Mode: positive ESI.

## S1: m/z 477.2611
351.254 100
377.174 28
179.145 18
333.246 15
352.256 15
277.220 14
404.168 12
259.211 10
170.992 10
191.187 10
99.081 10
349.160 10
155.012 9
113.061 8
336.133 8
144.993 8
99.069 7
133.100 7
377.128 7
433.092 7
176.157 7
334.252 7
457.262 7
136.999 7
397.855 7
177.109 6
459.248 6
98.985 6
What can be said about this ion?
No formula scored well. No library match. Retention time: 6.2 min.

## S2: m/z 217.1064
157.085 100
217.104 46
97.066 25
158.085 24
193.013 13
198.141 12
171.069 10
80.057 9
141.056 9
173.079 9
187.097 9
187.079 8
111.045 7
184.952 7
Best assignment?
Mass differences fit C2H4O2 to 157.085. Formula candidates: C10H17O5+ (score 0.38, explains 42%). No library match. Retention time: 2.9 min.

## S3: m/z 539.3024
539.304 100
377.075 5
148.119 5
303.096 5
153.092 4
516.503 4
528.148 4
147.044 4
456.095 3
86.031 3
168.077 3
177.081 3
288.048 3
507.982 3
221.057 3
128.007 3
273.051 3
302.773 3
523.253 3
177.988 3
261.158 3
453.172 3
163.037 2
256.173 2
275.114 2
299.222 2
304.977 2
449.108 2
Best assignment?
Ion formula probably C23H48NaO12+. Another ion of the same compound would help confirm this. Retention time: 2.7 min.

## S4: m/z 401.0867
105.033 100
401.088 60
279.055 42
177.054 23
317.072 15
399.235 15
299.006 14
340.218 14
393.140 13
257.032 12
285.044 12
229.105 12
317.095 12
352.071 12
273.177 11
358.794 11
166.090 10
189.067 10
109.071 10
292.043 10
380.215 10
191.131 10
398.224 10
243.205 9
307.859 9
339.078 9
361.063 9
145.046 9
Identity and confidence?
Ion formula probably C20H17O9+. Another ion of the same compound would help confirm this. Retention time: 3.3 min.

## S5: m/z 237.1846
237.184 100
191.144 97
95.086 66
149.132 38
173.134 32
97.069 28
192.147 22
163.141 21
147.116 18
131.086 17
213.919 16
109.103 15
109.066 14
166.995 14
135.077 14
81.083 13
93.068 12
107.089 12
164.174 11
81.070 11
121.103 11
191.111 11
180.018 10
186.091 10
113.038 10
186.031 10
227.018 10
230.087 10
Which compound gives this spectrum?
Composition C15H25O2+; not identified further. Retention time: 6.6 min.

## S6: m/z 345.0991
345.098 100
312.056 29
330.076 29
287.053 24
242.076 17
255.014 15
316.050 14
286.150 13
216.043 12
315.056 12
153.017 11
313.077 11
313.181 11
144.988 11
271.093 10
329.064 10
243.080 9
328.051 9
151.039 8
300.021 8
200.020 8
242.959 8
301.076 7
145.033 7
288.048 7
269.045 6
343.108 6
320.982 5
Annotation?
Ion C18H17O7+, likely [M+H]+ of C18H16O7; structure open. Retention time: 3.5 min.

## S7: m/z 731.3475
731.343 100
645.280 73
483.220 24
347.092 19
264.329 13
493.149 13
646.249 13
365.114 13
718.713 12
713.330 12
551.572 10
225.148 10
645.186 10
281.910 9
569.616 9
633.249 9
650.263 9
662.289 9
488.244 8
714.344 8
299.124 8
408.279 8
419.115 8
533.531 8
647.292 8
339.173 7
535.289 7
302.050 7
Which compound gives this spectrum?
Mass differences fit H2O to 713.330. No formula scored well. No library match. Retention time: 5.1 min.

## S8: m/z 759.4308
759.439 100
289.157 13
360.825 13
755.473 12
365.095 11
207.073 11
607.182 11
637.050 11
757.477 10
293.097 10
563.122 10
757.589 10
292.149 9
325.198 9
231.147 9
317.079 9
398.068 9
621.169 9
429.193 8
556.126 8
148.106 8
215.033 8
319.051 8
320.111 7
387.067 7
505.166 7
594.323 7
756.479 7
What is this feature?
Ion formula probably C33H68NaO17+. Another ion of the same compound would help confirm this. Retention time: 3.2 min.

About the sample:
Species: Citrus sinensis
Instrument: maXis 4G
Extract: ethanol (100%)
Material: leaf
Dataset: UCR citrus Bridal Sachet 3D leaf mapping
